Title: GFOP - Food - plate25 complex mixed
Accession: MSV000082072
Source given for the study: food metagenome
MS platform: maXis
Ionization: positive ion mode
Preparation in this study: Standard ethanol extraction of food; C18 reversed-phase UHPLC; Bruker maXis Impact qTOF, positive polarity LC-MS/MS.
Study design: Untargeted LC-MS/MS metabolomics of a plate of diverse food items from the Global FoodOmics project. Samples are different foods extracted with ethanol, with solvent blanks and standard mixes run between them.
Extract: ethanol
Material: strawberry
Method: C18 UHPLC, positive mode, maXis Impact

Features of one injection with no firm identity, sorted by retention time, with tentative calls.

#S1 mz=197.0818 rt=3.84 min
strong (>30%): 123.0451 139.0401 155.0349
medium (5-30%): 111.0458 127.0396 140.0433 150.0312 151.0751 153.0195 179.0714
[M+H]+ of C10H12O4; a weak lead is 1-(2,4,6-trihydroxyphenyl)butan-1-one, CCCC(=O)c1c(O)cc(O)cc1O or something close to it.
Annotated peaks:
  179.0714 = C10H11O3+ (loss of H2O)
  155.0349 = C7H7O4+ (loss of C3H6)
  153.0195 = C7H5O4+ (loss of C3H8)
  150.0312 = C8H6O3+•
  139.0401 = C7H7O3+ (loss of C3H6O)
  127.0396 = C6H7O3+ (loss of C4H6O)
  123.0451 = C7H7O2+ (loss of C3H6O2)
Structure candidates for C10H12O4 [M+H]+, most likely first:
  1-(2,4,6-trihydroxyphenyl)butan-1-one, CCCC(=O)c1c(O)cc(O)cc1O, p=43%
  2',4',5'-Trihydroxybutyrophenone, CCCC(=O)c1cc(O)c(O)cc1O, p=17%
  1-(2,3,5-trihydroxyphenyl)butan-1-one, CCCC(=O)c1cc(O)cc(O)c1O, p=3%
  1-(2,3,4-trihydroxyphenyl)butan-1-one, CCCC(=O)c1ccc(O)c(O)c1O, p=3%
  not listed, p=34%

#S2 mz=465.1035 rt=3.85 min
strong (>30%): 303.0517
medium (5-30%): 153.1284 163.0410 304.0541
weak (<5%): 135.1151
Precursor loses C6H10O5 to 303.0517. No confident formula. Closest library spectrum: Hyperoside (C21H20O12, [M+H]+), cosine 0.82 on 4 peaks; too weak to name it.

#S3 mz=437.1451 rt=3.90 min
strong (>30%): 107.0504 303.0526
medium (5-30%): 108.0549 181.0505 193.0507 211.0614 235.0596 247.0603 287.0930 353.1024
[M+H]+ of C21H24O10; a weak lead is Nothofagin, O=C(CCc1ccc(O)cc1)c1c(O)cc(O)c(C2OC(CO)C(O)C(O)C2O)c1O or something close to it.
Annotated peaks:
  353.1024 = C20H17O6+ (loss of CH8O4)
  303.0526 = C15H11O7+
  287.0930 = C16H15O5+
  247.0603 = C13H11O5+
  211.0614 = C10H11O5+
  193.0507 = C10H9O4+
  181.0505 = C9H9O4+
  107.0504 = C7H7O+
Structure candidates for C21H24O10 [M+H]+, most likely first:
  Nothofagin, O=C(CCc1ccc(O)cc1)c1c(O)cc(O)c(C2OC(CO)C(O)C(O)C2O)c1O, p=45%
  Phloridzin, O=C(CCc1ccc(O)cc1)c1c(O)cc(O)cc1OC1OC(CO)C(O)C(O)C1O, p=3%
  not listed, p=52%

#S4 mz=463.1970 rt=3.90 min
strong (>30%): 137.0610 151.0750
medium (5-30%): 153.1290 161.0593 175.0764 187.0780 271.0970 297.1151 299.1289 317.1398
Ion formula probably C24H31O9+.
Annotated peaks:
  317.1398 = C18H21O5+
  299.1289 = C18H19O4+
  297.1151 = C18H17O4+
  271.0970 = C16H15O4+
  175.0764 = C11H11O2+
  153.1290 = C10H17O+
  137.0610 = C8H9O2+

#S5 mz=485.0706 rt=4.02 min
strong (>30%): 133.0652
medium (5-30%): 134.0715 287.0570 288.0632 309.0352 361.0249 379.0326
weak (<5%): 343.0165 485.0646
[M+Na]+ of C21H18O12; a weak lead is Scutellarein-7-glucuronide, O=C(O)C1OC(Oc2cc3oc(-c4ccc(O)cc4)cc(=O)c3c(O)c2O)C(O)C(O)C1O or something close to it.
Annotated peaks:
  379.0326 = C16H11O11+
  287.0570 = C15H11O6+
  133.0652 = C9H9O+
Structure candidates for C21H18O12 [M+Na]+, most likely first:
  Scutellarein-7-glucuronide, O=C(O)C1OC(Oc2cc3oc(-c4ccc(O)cc4)cc(=O)c3c(O)c2O)C(O)C(O)C1O, p=46%
  not listed, p=54%

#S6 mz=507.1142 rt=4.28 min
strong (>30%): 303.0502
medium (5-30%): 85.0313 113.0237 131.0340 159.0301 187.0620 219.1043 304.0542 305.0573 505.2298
[M+H]+ of C23H22O13; a weak lead is CCOC(=O)C1OC(Oc2c(-c3ccc(O)c(O)c3)oc3cc(O)cc(O)c3c2=O)C(O)C(O)C1O or something close to it.
Annotated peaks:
  303.0502 = C15H11O7+
  187.0620 = C8H11O5+
  159.0301 = C6H7O5+
  131.0340 = C5H7O4+
  113.0237 = C5H5O3+
Structure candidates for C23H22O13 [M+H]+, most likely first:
  CCOC(=O)C1OC(Oc2c(-c3ccc(O)c(O)c3)oc3cc(O)cc(O)c3c2=O)C(O)C(O)C1O, p=25%
  not listed, p=75%

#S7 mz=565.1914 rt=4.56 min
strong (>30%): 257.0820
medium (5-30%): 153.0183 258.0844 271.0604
[M+H]+ of C27H32O13; a weak lead is CC1OC(OCC2OC(Oc3cc(O)c4c(c3)OC(c3ccccc3)CC4=O)C(O)C(O)C2O)C(O)C(O)C1O or something close to it. Likely class: Flavonoids.
Annotated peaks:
  271.0604 = C15H11O5+
  257.0820 = C15H13O4+
  153.0183 = C7H5O4+
Structure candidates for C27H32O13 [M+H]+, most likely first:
  CC1OC(OCC2OC(Oc3cc(O)c4c(c3)OC(c3ccccc3)CC4=O)C(O)C(O)C2O)C(O)C(O)C1O, p=24%
  Pinocembrin 7-rhamnosylglucoside, CC1OC(OC2C(Oc3cc(O)c4c(c3)OC(c3ccccc3)CC4=O)OC(CO)C(O)C2O)C(O)C(O)C1O, p=17%
  CC1OC(OC2C(O)C(CO)OC(Oc3cc(O)c4c(c3)OC(c3ccccc3)CC4=O)C2O)C(O)C(O)C1O, p=4%
  not listed, p=55%

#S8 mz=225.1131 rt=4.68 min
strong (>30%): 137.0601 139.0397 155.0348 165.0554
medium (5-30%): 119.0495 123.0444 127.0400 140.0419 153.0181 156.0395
[M+H]+ of C12H16O4; best candidate, uncertain: 2,4,6-trihydroxyphenylhexan-1-one, CCCCCC(=O)c1c(O)cc(O)cc1O. Likely class: Organooxygen compounds.
Annotated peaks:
  165.0554 = C9H9O3+ (loss of C3H8O)
  155.0348 = C7H7O4+ (loss of C5H10)
  153.0181 = C7H5O4+ (loss of C5H12)
  139.0397 = C7H7O3+ (loss of C5H10O)
  137.0601 = C8H9O2+ (loss of C4H8O2)
  127.0400 = C6H7O3+ (loss of C6H10O)
  123.0444 = C7H7O2+
  119.0495 = C8H7O+
Structure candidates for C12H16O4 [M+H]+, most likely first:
  2,4,6-trihydroxyphenylhexan-1-one, CCCCCC(=O)c1c(O)cc(O)cc1O, p=62%
  not listed, p=38%
